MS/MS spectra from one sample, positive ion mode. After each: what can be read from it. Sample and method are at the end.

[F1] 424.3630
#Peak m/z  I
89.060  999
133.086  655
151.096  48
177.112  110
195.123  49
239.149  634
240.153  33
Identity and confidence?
Likely Laureth-5, CCCCCCCCCCCCOCCOCCOCCOCCOCCO or a close isomer (C22H46O6, [M+NH4]+). Class: Organooxygen compounds. RT 421 s.
Peak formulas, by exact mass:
- 239.149 = C10H23O6+
- 195.123 = C8H19O5+
- 151.096 = C6H15O4+
Possible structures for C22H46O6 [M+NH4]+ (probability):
- Laureth-5, CCCCCCCCCCCCOCCOCCOCCOCCOCCO 0.49
- CCCCCCCCCCC(C)OCCOCCOCCOCCOCCO 0.17
- CCCCCCCCCC(CC)OCCOCCOCCOCCOCCO 0.09
- CCCCCCCC(CCCC)OCCOCCOCCOCCOCCO 0.04
- none of these 0.21

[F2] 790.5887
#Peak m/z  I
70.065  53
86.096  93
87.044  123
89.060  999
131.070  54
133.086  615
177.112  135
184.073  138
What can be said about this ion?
Small ions: 133.086 C6H13O3+, 131.070 C6H11O3+, 89.060 C4H9O2+, 87.044 C4H7O2+, 86.096 C5H12N+, 70.065 C4H8N+. Commonly read as 133.086 (polyethylene glycol unit), 89.060 (polyethylene glycol unit), though other structures fit. Formula: undetermined. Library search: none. RT 434 s.

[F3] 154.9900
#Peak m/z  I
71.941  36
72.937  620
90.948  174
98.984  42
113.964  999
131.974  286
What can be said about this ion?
Likely inorganic or metal-containing ion. RT 434 s.

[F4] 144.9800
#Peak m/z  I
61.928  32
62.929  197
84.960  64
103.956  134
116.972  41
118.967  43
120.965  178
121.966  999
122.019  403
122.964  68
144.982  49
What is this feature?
Likely inorganic or metal-containing ion. RT 418 s.

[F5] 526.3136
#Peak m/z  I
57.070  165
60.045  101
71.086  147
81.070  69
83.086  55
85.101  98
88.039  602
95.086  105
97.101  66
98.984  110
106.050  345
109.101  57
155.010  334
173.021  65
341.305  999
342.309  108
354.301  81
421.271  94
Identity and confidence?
Tentatively the lipid LPS 18:0 (C24H48NO9P, [M+H]+). RT 433 s.
Peak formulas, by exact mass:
- 421.271 = C21H42O6P+
- 354.301 = C21H40NO3+
- 341.305 = C21H41O3+
- 173.021 = C3H10O6P+
- 155.010 = C3H8O5P+
- 109.101 = C8H13+
- 106.050 = C3H8NO3+
- 98.984 = H4O4P+
- 97.101 = C7H13+
- 95.086 = C7H11+
- 88.039 = C3H6NO2+
- 85.101 = C6H13+
- 83.086 = C6H11+
- 81.070 = C6H9+
- 71.086 = C5H11+
- 60.045 = C2H6NO+
- 57.070 = C4H9+

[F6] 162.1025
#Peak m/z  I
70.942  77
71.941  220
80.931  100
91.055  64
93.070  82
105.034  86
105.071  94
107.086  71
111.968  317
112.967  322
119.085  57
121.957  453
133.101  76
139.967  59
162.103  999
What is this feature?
Likely inorganic or metal-containing ion. RT 431 s.

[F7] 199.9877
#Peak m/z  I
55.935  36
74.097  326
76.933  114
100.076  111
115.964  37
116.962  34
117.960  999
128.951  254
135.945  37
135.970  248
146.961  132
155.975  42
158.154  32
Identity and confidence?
Likely inorganic or metal-containing ion. RT 427 s.

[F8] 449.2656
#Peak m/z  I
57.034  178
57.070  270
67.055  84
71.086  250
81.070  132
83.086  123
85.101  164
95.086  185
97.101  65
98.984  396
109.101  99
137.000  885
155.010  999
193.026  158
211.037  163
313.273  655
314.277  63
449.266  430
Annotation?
Tentative composition C22H42O7P+. This ion alone may not settle the call. RT 419 s.
Peak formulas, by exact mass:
- 449.266 = precursor
- 313.273 = C19H37O3+
- 211.037 = C6H12O6P+
- 193.026 = C6H10O5P+
- 155.010 = C3H8O5P+
- 137.000 = C3H6O4P+
- 109.101 = C8H13+
- 98.984 = H4O4P+
- 97.101 = C7H13+
- 95.086 = C7H11+
- 85.101 = C6H13+
- 83.086 = C6H11+
- 81.070 = C6H9+
- 71.086 = C5H11+
- 67.055 = C5H7+
- 57.070 = C4H9+
- 57.034 = C3H5O+

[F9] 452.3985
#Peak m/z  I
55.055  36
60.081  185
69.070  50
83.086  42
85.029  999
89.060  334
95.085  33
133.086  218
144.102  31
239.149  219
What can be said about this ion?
Small ions: 133.086 C6H13O3+, 89.060 C4H9O2+, 85.029 C4H5O2+, 69.070 C5H9+, 60.081 C3H10N+. Commonly read as 133.086 (polyethylene glycol unit), 89.060 (polyethylene glycol unit), 85.029 (the acylcarnitine marker), though other structures fit. Formula: undetermined. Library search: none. RT 421 s.

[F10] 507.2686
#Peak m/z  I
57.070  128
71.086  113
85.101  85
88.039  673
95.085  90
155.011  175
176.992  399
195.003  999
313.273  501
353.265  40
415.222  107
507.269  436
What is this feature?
Likely the lipid LPG 16:0 (C22H45O9P, [M+Na]+). RT 420 s.
Peak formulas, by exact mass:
- 507.269 = precursor
- 415.222 = C19H37NaO6P+ (loss of C3H8O3)
- 313.273 = C19H37O3+
- 195.003 = C3H9NaO6P+
- 176.992 = C3H7NaO5P+
- 95.085 = C7H11+
- 85.101 = C6H13+
- 71.086 = C5H11+
- 57.070 = C4H9+

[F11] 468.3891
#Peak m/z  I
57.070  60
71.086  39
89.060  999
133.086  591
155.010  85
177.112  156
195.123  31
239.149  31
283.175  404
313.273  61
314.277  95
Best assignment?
Likely formula C24H50O7 ([M+NH4]+, ion C24H54NO7+). Class: Organooxygen compounds. RT 420 s.
Peak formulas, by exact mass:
- 283.175 = C12H27O7+
- 57.070 = C4H9+
Possible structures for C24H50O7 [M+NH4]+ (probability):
- Hexaethylene glycol monododecyl ether, CCCCCCCCCCCCOCCOCCOCCOCCOCCOCCO 0.38
- CCCCCCCCCCC(C)OCCOCCOCCOCCOCCOCCO (in silico) 0.05
- none of these 0.57

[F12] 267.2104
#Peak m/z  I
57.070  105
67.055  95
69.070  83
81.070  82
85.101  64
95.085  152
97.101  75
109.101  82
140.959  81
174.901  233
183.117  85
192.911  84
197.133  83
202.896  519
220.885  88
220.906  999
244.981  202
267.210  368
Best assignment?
Ion formula C20H27+; adduct and structure open. A better scan would help confirm this. Much of the strong signal is not assigned to this ion. RT 434 s.

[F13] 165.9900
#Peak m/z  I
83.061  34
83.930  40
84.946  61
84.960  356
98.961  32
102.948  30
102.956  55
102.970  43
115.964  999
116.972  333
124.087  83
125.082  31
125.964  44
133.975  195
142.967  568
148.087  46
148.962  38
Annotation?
Likely inorganic or metal-containing ion. RT 422 s.

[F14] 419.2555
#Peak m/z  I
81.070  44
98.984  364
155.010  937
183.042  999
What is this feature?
Formula candidates: C21H40O6P+, score 0.70; C26H36NaO3+, score 0.13. The first would be C21H39O6P as [M+H]+. Under C21H40O6P+: fragments: 183.042 C5H12O5P+, 155.010 C3H8O5P+, 98.984 H4O4P+, 81.070 C6H9+. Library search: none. RT 428 s.

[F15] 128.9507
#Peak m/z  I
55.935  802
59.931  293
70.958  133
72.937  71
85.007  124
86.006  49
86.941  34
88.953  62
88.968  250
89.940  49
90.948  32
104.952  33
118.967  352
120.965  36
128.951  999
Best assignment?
Likely inorganic or metal-containing ion. RT 426 s.

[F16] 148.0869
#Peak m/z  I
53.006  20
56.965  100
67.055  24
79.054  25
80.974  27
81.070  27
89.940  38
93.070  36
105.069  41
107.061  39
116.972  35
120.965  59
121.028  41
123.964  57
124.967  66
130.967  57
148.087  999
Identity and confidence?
Ion formula C8H10N3+; adduct and structure open. A better scan would help confirm this. RT 429 s.

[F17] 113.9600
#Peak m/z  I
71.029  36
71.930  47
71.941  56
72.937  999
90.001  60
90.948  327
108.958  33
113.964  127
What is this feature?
Likely inorganic or metal-containing ion. RT 427 s.

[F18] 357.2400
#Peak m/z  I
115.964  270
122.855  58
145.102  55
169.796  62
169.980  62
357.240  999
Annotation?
Tentative composition C18H38KO4+. This ion alone may not settle the call. RT 433 s.

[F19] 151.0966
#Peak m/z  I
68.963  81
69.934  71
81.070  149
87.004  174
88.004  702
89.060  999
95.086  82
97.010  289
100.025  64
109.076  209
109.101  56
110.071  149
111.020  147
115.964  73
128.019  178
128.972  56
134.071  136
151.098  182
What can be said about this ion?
Tentatively Triethylene glycol, OCCOCCOCCO (C6H14O4, [M+H]+). RT 422 s.

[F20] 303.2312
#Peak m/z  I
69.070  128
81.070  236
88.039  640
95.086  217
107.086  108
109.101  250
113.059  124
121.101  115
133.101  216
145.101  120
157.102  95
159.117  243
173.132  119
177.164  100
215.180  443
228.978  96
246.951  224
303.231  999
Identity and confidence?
Ion formula C20H31O2+; adduct and structure open. RT 432 s.
Peak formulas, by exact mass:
- 303.231 = precursor
- 215.180 = C16H23+ (loss of C4H8O2)
- 177.164 = C13H21+
- 173.132 = C13H17+
- 159.117 = C12H15+
- 157.102 = C12H13+
- 145.101 = C11H13+
- 133.101 = C10H13+
- 121.101 = C9H13+
- 113.059 = C6H9O2+
- 109.101 = C8H13+
- 107.086 = C8H11+
- 95.086 = C7H11+
- 81.070 = C6H9+
- 69.070 = C5H9+

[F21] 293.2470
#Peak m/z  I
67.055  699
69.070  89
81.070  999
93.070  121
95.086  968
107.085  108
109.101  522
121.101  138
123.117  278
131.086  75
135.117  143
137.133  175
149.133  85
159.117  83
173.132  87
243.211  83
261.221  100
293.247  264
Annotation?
Tentatively the lipid FA 18:3 methyl ester (C19H32O2, [M+H]+). RT 423 s.
Peak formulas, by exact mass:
- 293.247 = precursor
- 261.221 = C18H29O+ (loss of CH4O)
- 243.211 = C18H27+ (loss of CH6O2)
- 159.117 = C12H15+
- 149.133 = C11H17+
- 137.133 = C10H17+
- 135.117 = C10H15+
- 131.086 = C10H11+
- 123.117 = C9H15+
- 121.101 = C9H13+
- 109.101 = C8H13+
- 107.085 = C8H11+
- 95.086 = C7H11+
- 93.070 = C7H9+
- 81.070 = C6H9+
- 69.070 = C5H9+
- 67.055 = C5H7+

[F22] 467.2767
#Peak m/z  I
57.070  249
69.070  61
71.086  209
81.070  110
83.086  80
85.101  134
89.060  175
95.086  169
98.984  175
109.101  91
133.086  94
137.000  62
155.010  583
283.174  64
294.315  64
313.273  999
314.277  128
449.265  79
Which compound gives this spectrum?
Tentative composition C22H44O8P+. RT 418 s.
Peak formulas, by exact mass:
- 449.265 = C22H42O7P+ (loss of H2O)
- 313.273 = C19H37O3+
- 155.010 = C3H8O5P+
- 137.000 = C3H6O4P+
- 133.086 = C6H13O3+
- 109.101 = C8H13+
- 98.984 = H4O4P+
- 95.086 = C7H11+
- 89.060 = C4H9O2+
- 85.101 = C6H13+
- 83.086 = C6H11+
- 81.070 = C6H9+
- 71.086 = C5H11+
- 69.070 = C5H9+
- 57.070 = C4H9+

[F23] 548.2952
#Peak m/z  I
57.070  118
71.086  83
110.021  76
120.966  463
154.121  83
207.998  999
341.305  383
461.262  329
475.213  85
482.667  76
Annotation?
Tentatively the lipid LPS 18:0 (C24H48NO9P, [M+Na]+). RT 427 s.
Peak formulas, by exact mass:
- 341.305 = C21H41O3+
- 207.998 = C3H8NNaO6P+
- 154.121 = C7H17NNaO+
- 110.021 = C3H5NNaO2+
- 71.086 = C5H11+
- 57.070 = C4H9+

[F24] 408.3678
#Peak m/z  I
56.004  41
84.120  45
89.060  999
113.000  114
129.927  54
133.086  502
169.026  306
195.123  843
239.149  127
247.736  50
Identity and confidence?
Tentative composition C22H50NO5+. Class: Organooxygen compounds. RT 421 s.
Peak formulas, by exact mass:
- 195.123 = C8H19O5+
Possible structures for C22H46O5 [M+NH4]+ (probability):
- 2-[2-[2-(2-tetradecoxyethoxy)ethoxy]ethoxy]ethanol, CCCCCCCCCCCCCCOCCOCCOCCOCCO 0.28
- CCCCCCCCCCCCC(C)OCCOCCOCCOCCO (in silico) 0.03
- none of these 0.69

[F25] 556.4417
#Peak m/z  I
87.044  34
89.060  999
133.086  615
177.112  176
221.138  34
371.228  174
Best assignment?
Likely Octaethylene glycol monododecyl ether, CCCCCCCCCCCCOCCOCCOCCOCCOCCOCCOCCOCCO or a close isomer (C28H58O9, [M+NH4]+). Class: Organooxygen compounds. RT 418 s.
Peak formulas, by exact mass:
- 371.228 = C16H35O9+
- 177.112 = C8H17O4+
- 133.086 = C6H13O3+
- 89.060 = C4H9O2+
Possible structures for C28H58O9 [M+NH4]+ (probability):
- Octaethylene glycol monododecyl ether, CCCCCCCCCCCCOCCOCCOCCOCCOCCOCCOCCOCCO 0.74
- none of these 0.26

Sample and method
Source: Mus musculus
Instrument: Q Exactive
Preparation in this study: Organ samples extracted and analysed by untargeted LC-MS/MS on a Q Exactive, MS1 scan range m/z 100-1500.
Material: lung
Sex: female
Data set: ABX 3D Mouse Plates 22-28
Repository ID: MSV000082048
